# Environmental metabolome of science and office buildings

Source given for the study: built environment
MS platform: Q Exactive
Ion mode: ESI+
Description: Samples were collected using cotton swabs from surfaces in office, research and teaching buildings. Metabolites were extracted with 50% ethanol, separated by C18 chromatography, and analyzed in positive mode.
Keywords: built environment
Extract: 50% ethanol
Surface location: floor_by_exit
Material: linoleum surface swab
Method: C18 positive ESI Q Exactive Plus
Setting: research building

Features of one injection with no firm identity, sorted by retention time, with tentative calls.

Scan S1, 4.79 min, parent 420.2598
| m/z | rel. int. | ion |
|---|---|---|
| 67.054 | 12 | C5H7+ |
| 81.070 | 10 | C6H9+ |
| 83.085 | 15 | C6H11+ |
| 89.060 | 28 | C4H9O2+ |
| 95.085 | 70 | C7H11+ |
| 97.101 | 21 | C7H13+ |
| 107.085 | 9 | C8H11+ |
| 109.101 | 17 | C8H13+ |
| 111.080 | 9 | C7H11O+ |
| 125.096 | 40 | C8H13O+ |
| 133.086 | 14 |  |
| 159.101 | 20 | C8H15O3+ |
| 175.096 | 13 | C8H15O4+ |
| 189.112 | 49 | C9H17O4+ |
| 213.112 | 23 | C11H17O4+ |
| 215.128 | 83 | C11H19O4+ |
| 227.127 | 100 | C12H19O4+ (loss of C8H19NO4) |
| 229.143 | 25 | C12H21O4+ (loss of C8H17NO4) |
| 231.122 | 23 | C11H19O5+ (loss of C9H19NO3) |
| 245.138 | 81 | C12H21O5+ (loss of C8H17NO3) |
| 385.222 | 89 | C20H33O7+ (loss of H2O + NH3) |
| 386.225 | 13 |  |
What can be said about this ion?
Tentative composition C20H38NO8+.

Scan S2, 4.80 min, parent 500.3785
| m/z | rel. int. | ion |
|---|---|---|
| 57.034 | 8 | C3H5O+ |
| 59.049 | 100 | C3H7O+ |
| 60.053 | 2 |  |
| 73.028 | 2 |  |
| 83.085 | 3 |  |
| 87.044 | 4 | C4H7O2+ |
| 89.060 | 15 | C4H9O2+ |
| 99.080 | 2 |  |
| 101.060 | 2 |  |
| 101.096 | 2 |  |
| 115.075 | 4 | C6H11O2+ |
| 117.091 | 48 | C6H13O2+ |
| 129.091 | 2 |  |
| 133.086 | 7 |  |
| 143.106 | 3 |  |
| 149.023 | 5 | C8H5O3+ |
| 175.133 | 20 | C9H19O3+ |
| 177.112 | 2 |  |
| 193.049 | 2 |  |
| 233.174 | 7 | C12H25O4+ |
| 295.118 | 2 |  |
| 483.354 | 4 | C24H51O9+ (loss of NH3) |
Identity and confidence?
[M+NH4]+ of C24H50O9; best candidate, uncertain: PPG (8), CC(O)COC(C)COC(C)COC(C)COC(C)COC(C)COC(C)COC(C)CO.
Ranked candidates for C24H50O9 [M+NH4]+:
PPG (8), CC(O)COC(C)COC(C)COC(C)COC(C)COC(C)COC(C)COC(C)CO, p=0.70
CC(O)COC(C)COC(C)COC(C)COCC(C)OCC(C)OCC(C)OCC(C)O, p=0.06
other, p=0.24

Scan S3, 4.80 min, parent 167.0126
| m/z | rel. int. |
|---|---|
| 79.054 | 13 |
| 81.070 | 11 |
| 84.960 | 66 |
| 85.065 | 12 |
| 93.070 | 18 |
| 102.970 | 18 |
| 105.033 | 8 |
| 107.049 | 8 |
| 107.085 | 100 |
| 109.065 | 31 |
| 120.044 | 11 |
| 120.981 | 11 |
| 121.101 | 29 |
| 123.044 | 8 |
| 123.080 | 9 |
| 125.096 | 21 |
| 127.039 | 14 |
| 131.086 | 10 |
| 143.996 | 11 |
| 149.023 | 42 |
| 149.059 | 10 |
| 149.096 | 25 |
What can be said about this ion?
Reads as inorganic or metal-containing ion. This scan alone may not settle the call.

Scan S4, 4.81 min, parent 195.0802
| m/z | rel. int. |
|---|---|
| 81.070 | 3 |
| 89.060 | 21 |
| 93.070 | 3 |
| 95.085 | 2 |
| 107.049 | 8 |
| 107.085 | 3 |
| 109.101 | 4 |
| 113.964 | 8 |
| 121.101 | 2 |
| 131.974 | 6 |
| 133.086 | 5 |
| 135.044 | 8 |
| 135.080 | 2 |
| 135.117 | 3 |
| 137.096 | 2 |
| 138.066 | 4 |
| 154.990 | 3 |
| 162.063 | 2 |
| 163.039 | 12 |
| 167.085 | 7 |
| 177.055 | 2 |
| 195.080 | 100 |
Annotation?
Tentative composition C14H11O+. May be an in-source fragment.

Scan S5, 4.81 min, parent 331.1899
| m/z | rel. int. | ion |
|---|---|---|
| 59.049 | 7 | C3H7O+ |
| 81.070 | 3 |  |
| 137.060 | 3 |  |
| 145.065 | 6 | C10H9O+ (loss of C10H18O3) |
| 149.059 | 6 | C9H9O2+ (loss of C11H18O2) |
| 157.065 | 2 |  |
| 157.101 | 2 |  |
| 171.080 | 6 | C12H11O+ (loss of C8H16O3) |
| 183.080 | 4 |  |
| 203.106 | 98 | C13H15O2+ (loss of C7H12O2) |
| 204.110 | 6 |  |
| 211.075 | 5 |  |
| 215.107 | 7 | C14H15O2+ (loss of C6H12O2) |
| 225.091 | 2 |  |
| 227.143 | 7 | C16H19O+ (loss of C4H8O3) |
| 243.102 | 2 |  |
| 253.085 | 2 |  |
| 267.174 | 6 | C19H23O+ (loss of CH2O2 + H2O) |
| 271.097 | 3 |  |
| 285.185 | 7 | C19H25O2+ (loss of CH2O2) |
| 313.179 | 8 | C20H25O3+ (loss of H2O) |
| 331.190 | 100 | precursor |
What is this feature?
Tentatively 15-Hydroxy-7-oxodehydroabietic acid, CC(C)(O)c1ccc2c(c1)C(=O)CC1C(C)(C(=O)O)CCCC21C or a related isomer (C20H26O4, [M+H]+).
Ranked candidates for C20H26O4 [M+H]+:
15-Hydroxy-7-oxodehydroabietic acid, CC(C)(O)c1ccc2c(c1)C(=O)CC1C(C)(C(=O)O)CCCC21C, p=0.39
other, p=0.61

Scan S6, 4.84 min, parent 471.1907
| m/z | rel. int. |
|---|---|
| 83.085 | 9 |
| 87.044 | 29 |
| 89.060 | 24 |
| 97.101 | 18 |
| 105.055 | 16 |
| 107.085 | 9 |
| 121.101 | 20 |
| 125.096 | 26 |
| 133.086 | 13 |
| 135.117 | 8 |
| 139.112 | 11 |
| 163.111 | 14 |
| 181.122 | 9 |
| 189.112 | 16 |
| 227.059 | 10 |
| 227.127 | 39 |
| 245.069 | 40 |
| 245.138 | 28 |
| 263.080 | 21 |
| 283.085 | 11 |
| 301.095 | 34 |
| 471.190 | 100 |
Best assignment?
Small ions: 163.111 C11H15O+, 139.112 C9H15O+, 135.117 C10H15+, 125.096 C8H13O+, 121.101 C9H13+, 107.085 C8H11+, 105.055 C4H9O3+, 97.101 C7H13+, 89.060 C4H9O2+, 87.044 C4H7O2+, 83.085 C6H11+. Candidate ion formulas, none certain: C20H31N4O7S+, score 0.10. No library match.

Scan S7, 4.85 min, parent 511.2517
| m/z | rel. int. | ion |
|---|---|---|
| 59.049 | 3 | C3H7O+ |
| 81.070 | 1 | C6H9+ |
| 87.044 | 1 | C4H7O2+ |
| 89.060 | 5 | C4H9O2+ |
| 93.070 | 1 | C7H9+ |
| 97.101 | 2 | C7H13+ |
| 99.044 | 2 | C5H7O2+ |
| 107.085 | 2 | C8H11+ |
| 109.101 | 1 | C8H13+ |
| 125.096 | 3 | C8H13O+ |
| 133.086 | 3 |  |
| 137.059 | 2 | C8H9O2+ |
| 167.070 | 2 | C9H11O3+ |
| 184.073 | 4 | C9H12O4+• |
| 189.112 | 2 | C9H17O4+ |
| 211.094 | 1 | C9H16NaO4+ |
| 245.138 | 2 | C12H21O5+ |
| 266.136 | 3 |  |
| 267.120 | 16 | C12H20NaO5+ |
| 322.161 | 1 |  |
| 323.145 | 6 | C15H24NaO6+ (loss of C9H16O4) |
| 511.250 | 100 | precursor |
Annotation?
Tentative composition C24H40NaO10+.

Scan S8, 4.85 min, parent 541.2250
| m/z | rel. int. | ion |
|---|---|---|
| 59.049 | 6 | C3H7O+ |
| 81.070 | 2 | C6H9+ |
| 83.085 | 2 | C6H11+ |
| 87.044 | 3 | C4H7O2+ |
| 89.060 | 15 | C4H9O2+ |
| 95.086 | 2 | C7H11+ |
| 101.060 | 2 | C5H9O2+ |
| 107.085 | 2 | C8H11+ |
| 125.096 | 3 | C8H13O+ |
| 133.086 | 8 |  |
| 140.068 | 2 |  |
| 149.023 | 4 | C8H5O3+ |
| 173.080 | 5 | C8H13O4+ |
| 177.111 | 2 | C8H17O4+ |
| 207.065 | 3 | C11H11O4+ |
| 277.067 | 2 |  |
| 329.230 | 2 | C16H34NaO5+ |
| 335.110 | 5 | C15H20NaO7+ |
| 369.151 | 29 | C16H26NaO8+ (loss of C8H12O4) |
| 370.154 | 3 |  |
| 395.167 | 11 | C18H28NaO8+ (loss of C6H10O4) |
| 541.226 | 100 | precursor |
Annotation?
Likely formula C24H38O12 ([M+Na]+, ion C24H38NaO12+). This scan alone may not settle the call.
Ranked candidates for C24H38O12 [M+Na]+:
O=C(O)CCCCC(=O)OCCOC(=O)CCCCCCC(=O)OCCOC(=O)CCCCC(=O)O (in silico), p=0.12
other, p=0.88
